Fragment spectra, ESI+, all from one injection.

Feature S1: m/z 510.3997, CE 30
57.0705, 837 C4H9+
59.0498, 548 C3H7O+
71.0860, 894 C5H11+
73.0289, 133 C3H5O2+
83.0859, 100 C6H11+
85.1014, 1000 C6H13+
87.0443, 232 C4H7O2+
89.0598, 203 C4H9O2+
99.1170, 128 C7H15+
117.0910, 196 C6H13O2+
133.0859, 161
141.1639, 227 C10H21+
257.2479, 116 C16H33O2+
510.4014, 441 precursor
Call: C26H56NO8+; most likely C26H52O8 as [M+NH4]+. No structure assigned. Confidence 0.76. tR 15.1 min.

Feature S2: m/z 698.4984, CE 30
57.0342, 43 C3H5O+
59.0498, 264 C3H7O+
73.0288, 24
87.0442, 65 C4H7O2+
89.0598, 68
91.0542, 32
110.0362, 28
117.0910, 66 C6H13O2+
119.0855, 1000 C9H11+
120.0889, 42
129.0545, 24
133.0858, 30
681.4724, 108 C42H65O7+
682.4739, 27
Call: Ion formula probably C42H68NO7+. This scan alone may not settle the call. Confidence 0.71. tR 15.1 min.

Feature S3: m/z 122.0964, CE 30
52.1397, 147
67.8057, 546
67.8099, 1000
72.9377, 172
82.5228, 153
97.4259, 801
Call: Ion formula probably C8H12N+. This scan alone may not settle the call. Some main peaks are unassigned, so the spectrum may be mixed. tR 15.1 min.

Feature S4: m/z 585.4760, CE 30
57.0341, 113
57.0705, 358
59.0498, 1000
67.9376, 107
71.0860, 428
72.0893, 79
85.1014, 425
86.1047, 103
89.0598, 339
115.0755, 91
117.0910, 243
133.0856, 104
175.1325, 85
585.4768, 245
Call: C30H66NO9+; most likely C30H62O9 as [M+NH4]+. No structure assigned. The selected precursor is its M+1 isotope peak. Confidence 0.88. tR 15.1 min.

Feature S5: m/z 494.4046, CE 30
57.0705, 642 C4H9+
59.0497, 710 C3H7O+
69.0704, 125 C5H9+
71.0860, 956 C5H11+
85.1014, 1000 C6H13+
99.1168, 172 C7H15+
101.0597, 490 C5H9O2+
101.0960, 149 C6H13O+
115.0752, 274 C6H11O2+
117.0912, 241 C6H13O2+
141.1638, 227 C10H21+
199.2056, 117 C13H27O+
257.2476, 162 C16H33O2+
494.4048, 776 precursor
Call: C26H56NO7+; most likely C26H52O7 as [M+NH4]+. No structure assigned. Confidence 0.83. tR 15.1 min.

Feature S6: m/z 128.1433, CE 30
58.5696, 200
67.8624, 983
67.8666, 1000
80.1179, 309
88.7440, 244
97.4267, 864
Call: Ion formula C8H18N+; adduct and structure open. This scan alone may not settle the call. Some main peaks are unassigned, so the spectrum may be mixed. tR 15.1 min.

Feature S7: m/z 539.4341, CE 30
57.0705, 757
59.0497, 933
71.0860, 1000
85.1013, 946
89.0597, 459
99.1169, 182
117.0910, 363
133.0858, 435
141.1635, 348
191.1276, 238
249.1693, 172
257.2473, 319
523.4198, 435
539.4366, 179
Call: C28H60NO8+; most likely C28H56O8 as [M+NH4]+. No structure assigned. The selected precursor is its M+1 isotope peak. Confidence 0.74. tR 15.1 min.

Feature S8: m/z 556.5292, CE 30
57.0341, 74 C3H5O+
57.0705, 118 C4H9+
59.0497, 512 C3H7O+
70.0656, 104 C4H8N+
71.0859, 83 C5H11+
87.0442, 69 C4H7O2+
89.0598, 80
101.0596, 410 C5H9O2+
117.0911, 116 C6H13O2+
146.1178, 99 C7H16NO2+
283.2630, 802 C18H35O2+
284.2661, 69
300.2894, 503 C18H38NO2+
556.5294, 1000 precursor
Call: Ion formula probably C34H70NO4+. Confidence 0.78. The spectrum may be mixed. tR 15.1 min.
Possible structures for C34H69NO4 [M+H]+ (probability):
CCCCCCCCCCCCCCCC(=O)OCCN(CCCCCCCCCCCC)CCOCCO (in silico): 0.11
none of these: 0.89

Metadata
Acquired on: Thermo Scientific Q Exactive Plus
